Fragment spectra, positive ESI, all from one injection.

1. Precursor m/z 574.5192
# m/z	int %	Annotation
60.0441	77	C2H6NO+
149.1299	32
231.2105	48	C17H27+
257.2249	100	C19H29+
274.2537	65	C19H32N+
275.2364	79	C19H31O+
276.2426	46
292.2639	35	C19H34NO+
557.5118	34
574.5187	64	C37H68NO3+ precursor
What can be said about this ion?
Ion formula probably C37H68NO3+. It comes off at 603 s.

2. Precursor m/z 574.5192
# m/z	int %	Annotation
57.0688	61
60.0446	58	C2H6NO+
79.0533	56	C6H7+
81.0694	100	C6H9+
91.0536	43	C7H7+
95.0852	62	C7H11+
97.1006	64	C7H13+
119.0852	50	C9H11+
145.1011	94	C11H13+
257.2237	44
Identity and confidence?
The ion is C37H68NO3+. A better scan would help confirm this. It comes off at 604 s.

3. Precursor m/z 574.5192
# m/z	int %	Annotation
60.0443	100	C2H6NO+
67.0544	94	C5H7+
79.0532	73
81.0712	93
83.0855	62	C6H11+
93.0695	70	C7H9+
105.0700	52	C8H9+
147.1176	44	C11H15+
148.1179	44
201.1645	45	C15H21+
What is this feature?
Ion formula probably C37H68NO3+. It comes off at 605 s.

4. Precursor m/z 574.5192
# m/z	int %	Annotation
67.0543	25	C5H7+
81.0701	100	C6H9+
82.0685	40
85.0998	23
93.0695	22	C7H9+
95.0835	22
107.0865	28
145.1016	44	C11H13+
159.1165	25	C12H15+
201.1656	31
What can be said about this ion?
The ion is C37H68NO3+. A better scan would help confirm this. It comes off at 606 s.

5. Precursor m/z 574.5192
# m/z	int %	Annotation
60.0442	71
67.0552	41
68.0491	27
79.0536	37	C6H7+
81.0693	100	C6H9+
82.0640	30
91.0524	26
95.0847	71	C7H11+
105.0687	54
145.1016	32	C11H13+
What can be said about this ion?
The ion is C37H68NO3+. A better scan would help confirm this. It comes off at 606 s.

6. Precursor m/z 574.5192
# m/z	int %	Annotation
60.0442	100
67.0547	54	C5H7+
85.1005	49	C6H13+
93.0683	53
95.0850	39	C7H11+
105.0699	57	C8H9+
107.0837	55
121.1010	48	C9H13+
145.1004	71	C11H13+
180.1746	47	C12H22N+
What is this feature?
The ion is C37H68NO3+. A better scan would help confirm this. It comes off at 607 s.

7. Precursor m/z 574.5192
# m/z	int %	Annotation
57.0702	26	C4H9+
60.0440	56
69.0691	42	C5H9+
81.0704	100	C6H9+
91.0536	40	C7H7+
93.0703	42	C7H9+
95.0849	29	C7H11+
106.0747	29
117.0685	26
133.1021	31	C10H13+
Which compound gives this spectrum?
The ion is C37H68NO3+. A better scan would help confirm this. It comes off at 607 s.

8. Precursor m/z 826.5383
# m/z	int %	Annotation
56.0478	4
86.0960	18	C5H12N+
184.0729	17
205.1268	5
643.4661	16
644.4689	4
767.4566	23
768.4586	14	C42H68NNaO8P+
769.4707	5
826.5355	100	C46H78NNaO8P+ precursor
Best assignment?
Ion formula probably C46H78NNaO8P+. Likely class: Glycerophospholipids. It comes off at 608 s.

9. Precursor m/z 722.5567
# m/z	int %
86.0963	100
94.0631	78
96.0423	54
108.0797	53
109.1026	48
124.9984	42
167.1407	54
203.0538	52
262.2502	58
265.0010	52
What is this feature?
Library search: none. No confident formula. Small ions: 86.0963 C5H12N+. It comes off at 609 s.

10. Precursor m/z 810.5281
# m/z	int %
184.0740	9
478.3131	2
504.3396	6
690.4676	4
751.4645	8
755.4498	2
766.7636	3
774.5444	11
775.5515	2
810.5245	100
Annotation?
Ion formula probably C44H77NO10P+. It comes off at 609 s.

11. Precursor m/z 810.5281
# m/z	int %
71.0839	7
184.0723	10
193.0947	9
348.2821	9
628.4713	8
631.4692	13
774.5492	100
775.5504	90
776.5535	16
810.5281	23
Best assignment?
Ion formula probably C44H77NO10P+. Some main peaks are unassigned, so the spectrum may be mixed. It comes off at 609 s.

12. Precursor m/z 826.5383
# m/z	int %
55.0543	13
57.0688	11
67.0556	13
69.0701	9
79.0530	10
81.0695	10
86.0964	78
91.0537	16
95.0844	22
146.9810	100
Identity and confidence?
Ion formula probably C48H77NO8P+. It comes off at 611 s.

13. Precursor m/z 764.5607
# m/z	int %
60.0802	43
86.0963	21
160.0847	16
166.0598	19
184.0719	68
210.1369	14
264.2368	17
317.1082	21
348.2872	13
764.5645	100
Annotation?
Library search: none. No confident formula. Small ions: 86.0963 C5H12N+, 60.0802 C3H10N+. It comes off at 611 s.

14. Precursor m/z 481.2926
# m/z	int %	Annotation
325.2077	2
355.2242	42	C21H32NaO3+
356.2269	19
357.2304	10
435.3209	2
438.3232	2
449.2646	1
453.2968	5	C27H42NaO4+
481.2914	100	C28H42NaO5+ precursor
Identity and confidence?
Ion C28H42NaO5+, likely [M+Na]+ of C28H42O5; structure open. Likely class: Prenol lipids. It comes off at 612 s.
Candidates for C28H42O5 [M+Na]+, with the chance of each: Chaxine B, CC(C)C(C)C=CC(C)C1CCC2C(=CC(=O)OC3(C)CCC(O)CC3=O)C(=O)CCC21C 0.24; CC(C)C(C)C=CC(C)C1CCC2C(=CC(=O)OC3CCC(C)(O)C(=O)C3)C(=O)CCC21C 0.04; other 0.72

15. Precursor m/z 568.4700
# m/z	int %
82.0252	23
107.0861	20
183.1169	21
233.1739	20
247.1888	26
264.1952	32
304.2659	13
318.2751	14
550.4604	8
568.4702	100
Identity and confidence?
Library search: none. No confident formula. Losses from the precursor: H2O to 550.4604. Small ions: 107.0861 C8H11+. It comes off at 613 s.

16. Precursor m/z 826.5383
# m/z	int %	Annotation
55.0543	11	C4H7+
67.0546	22	C5H7+
83.0859	8	C6H11+
86.0968	45	C5H12N+
146.9817	100	C2H5NaO4P+
184.0716	16
643.4688	68
644.4714	65
645.4796	12
767.4642	8	C43H69NaO8P+
Annotation?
Ion C46H78NNaO8P+, likely [M+Na]+ of C46H78NO8P; structure open. Likely class: Glycerophospholipids. A better scan would help confirm this. It comes off at 614 s.

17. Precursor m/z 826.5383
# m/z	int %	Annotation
86.0960	18	C5H12N+
146.9830	11
159.0801	8	C11H11O+
184.0725	16
450.2306	4
643.4728	10
644.4747	5
767.4594	23	C43H69NaO8P+
768.4658	20	C43H70NaO8P+•
826.5366	100	C46H78NNaO8P+ precursor
Identity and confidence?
A weak lead: PC 38:7, C46H78NO8P, [M+Na]+. It comes off at 616 s.

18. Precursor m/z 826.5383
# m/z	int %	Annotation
67.0546	9	C5H7+
86.0965	63	C5H12N+
93.0690	11	C7H9+
111.1160	15	C8H15+
146.9817	97	C2H5NaO4P+
184.0722	37
621.4861	32
643.4682	100
644.4748	47
768.4661	20	C43H70NaO8P+•
What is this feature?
Ion C46H78NNaO8P+, likely [M+Na]+ of C46H78NO8P; structure open. Likely class: Glycerophospholipids. A better scan would help confirm this. It comes off at 616 s.

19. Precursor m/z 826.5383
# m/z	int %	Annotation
69.0697	18	C5H9+
79.0538	30	C6H7+
86.0957	100	C5H12N+
91.0540	45	C7H7+
95.0839	16
105.0699	16	C8H9+
109.1019	12	C8H13+
119.0844	16
146.9820	79
400.3151	13
Which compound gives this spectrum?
A weak lead: PC 40:9;O, C48H78NO9P, [M+H-H2O]+. It comes off at 616 s.

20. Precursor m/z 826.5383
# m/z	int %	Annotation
86.0960	76	C5H12N+
109.1019	14	C8H13+
146.9816	100	C2H5NaO4P+
184.0743	11
622.4891	23
643.4703	100
644.4747	51
645.4817	18
767.4598	18	C43H69NaO8P+
768.4662	14	C43H70NaO8P+•
Best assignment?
Ion C46H78NNaO8P+, likely [M+Na]+ of C46H78NO8P; structure open. Likely class: Glycerophospholipids. A better scan would help confirm this. It comes off at 617 s.

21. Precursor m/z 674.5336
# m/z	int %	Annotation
86.0972	62	C5H12N+
95.0857	25	C7H11+
119.0853	100	C9H11+
184.0724	23
189.0900	34	C12H13O2+
199.1467	48
400.2988	62
462.3839	99
656.5204	23	C39H71NNaO5+
674.5362	98	C39H73NNaO6+ precursor
What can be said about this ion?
Ion formula probably C39H73NNaO6+. This ion alone may not settle the call. It comes off at 618 s.

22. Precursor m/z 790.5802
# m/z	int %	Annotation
86.0961	4	C5H12N+
96.0552	3
100.1101	3
251.1407	2
335.2729	4	C25H35+
580.3375	3
705.4984	2
744.4883	2
758.5465	2
790.5798	100	C44H81NNaO9+ precursor
Annotation?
A weak lead: HexCer 38:3;O3, C44H81NO9, [M+Na]+. A better scan would help confirm this. It comes off at 618 s.

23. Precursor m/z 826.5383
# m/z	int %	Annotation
86.0970	8	C5H12N+
184.0756	5
643.4732	8	C43H63O4+
719.4798	5
760.5630	9
761.5646	8
767.4641	21	C43H69NaO8P+
768.4606	12	C42H68NNaO8P+
769.4706	5
826.5330	100	C46H78NNaO8P+ precursor
What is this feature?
Ion C46H78NNaO8P+, likely [M+Na]+ of C46H78NO8P; structure open. Likely class: Glycerophospholipids. A better scan would help confirm this. It comes off at 619 s.

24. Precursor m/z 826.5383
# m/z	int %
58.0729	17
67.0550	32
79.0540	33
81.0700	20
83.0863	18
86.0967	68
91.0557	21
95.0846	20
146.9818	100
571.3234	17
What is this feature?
Ion formula probably C48H77NO8P+. It comes off at 619 s.

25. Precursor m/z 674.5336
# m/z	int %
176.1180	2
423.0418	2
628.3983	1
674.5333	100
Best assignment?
The ion is C39H73NNaO6+. This ion alone may not settle the call. It comes off at 619 s.

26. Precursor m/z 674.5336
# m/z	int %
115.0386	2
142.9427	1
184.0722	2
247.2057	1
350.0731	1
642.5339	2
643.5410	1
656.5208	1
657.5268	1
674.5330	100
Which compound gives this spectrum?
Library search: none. No confident formula. Losses from the precursor: H2O to 656.5208. Small ions: 115.0386 C5H7O3+. It comes off at 619 s.

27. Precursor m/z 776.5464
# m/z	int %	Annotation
184.0736	6
347.1636	1	C23H23O3+
546.4250	1	C30H61NO5P+
593.4699	2	C36H66O4P+
631.4252	1
636.5092	1	C38H71NO4P+
717.4925	1	C38H72NO9P+•
745.5269	3	C40H76NO9P+•
760.9409	1
776.5458	100	C41H79NO10P+ precursor
What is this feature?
Ion formula probably C41H79NO10P+. A better scan would help confirm this. It comes off at 619 s.

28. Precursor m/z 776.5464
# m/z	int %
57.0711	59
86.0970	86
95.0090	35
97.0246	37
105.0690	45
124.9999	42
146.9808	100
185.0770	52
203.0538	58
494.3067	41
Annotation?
Ion formula probably C41H79NO10P+. A better scan would help confirm this. It comes off at 620 s.

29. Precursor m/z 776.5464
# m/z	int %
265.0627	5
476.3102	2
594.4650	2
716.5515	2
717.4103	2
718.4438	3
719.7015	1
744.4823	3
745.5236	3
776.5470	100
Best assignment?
Ion formula probably C41H79NO10P+. A better scan would help confirm this. It comes off at 621 s.

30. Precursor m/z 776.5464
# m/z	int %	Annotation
55.0547	47	C4H7+
60.0817	21	C3H10N+
85.0997	22
97.1006	20	C7H13+
125.0003	29	C2H6O4P+
133.0997	44
148.0851	32
184.0721	100
348.2884	44	C22H38NO2+
494.3130	27
Best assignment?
Ion formula probably C41H79NO10P+. A better scan would help confirm this. It comes off at 621 s.

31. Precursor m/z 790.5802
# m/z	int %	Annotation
84.0180	32
86.0966	11	C5H12N+
113.0212	29	C3H6NaO3+
184.0725	11
185.0405	25
203.0506	16
334.2716	44	C19H37NNaO2+
362.3056	11	C23H40NO2+
522.3401	14
790.5784	100	C44H81NNaO9+ precursor
Annotation?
A weak lead: HexCer 38:3;O3, C44H81NO9, [M+Na]+. A better scan would help confirm this. It comes off at 622 s.

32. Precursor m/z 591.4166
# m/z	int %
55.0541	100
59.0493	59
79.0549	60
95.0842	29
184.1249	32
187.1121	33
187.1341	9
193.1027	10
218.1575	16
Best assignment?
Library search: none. No confident formula. Small ions: 79.0549 C6H7+, 59.0493 C3H7O+, 55.0541 C4H7+. It comes off at 627 s.

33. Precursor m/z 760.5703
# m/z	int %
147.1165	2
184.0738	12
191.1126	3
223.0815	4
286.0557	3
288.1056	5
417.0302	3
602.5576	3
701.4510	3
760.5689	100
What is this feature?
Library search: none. No confident formula. Small ions: 147.1165 C11H15+. It comes off at 627 s.

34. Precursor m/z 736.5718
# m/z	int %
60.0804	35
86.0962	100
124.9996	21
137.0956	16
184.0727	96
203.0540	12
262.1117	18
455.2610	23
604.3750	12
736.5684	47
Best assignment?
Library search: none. No confident formula. Small ions: 86.0962 C5H12N+, 60.0804 C3H10N+. It comes off at 628 s.

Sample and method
Sample origin: Tunicata
Instrument: 6545 Q-TOF LC/MS
Preparation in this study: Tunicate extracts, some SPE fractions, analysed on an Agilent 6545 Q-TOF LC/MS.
Method: Agilent 6545 Q-TOF LC/MS
Material: tunicate
Dataset: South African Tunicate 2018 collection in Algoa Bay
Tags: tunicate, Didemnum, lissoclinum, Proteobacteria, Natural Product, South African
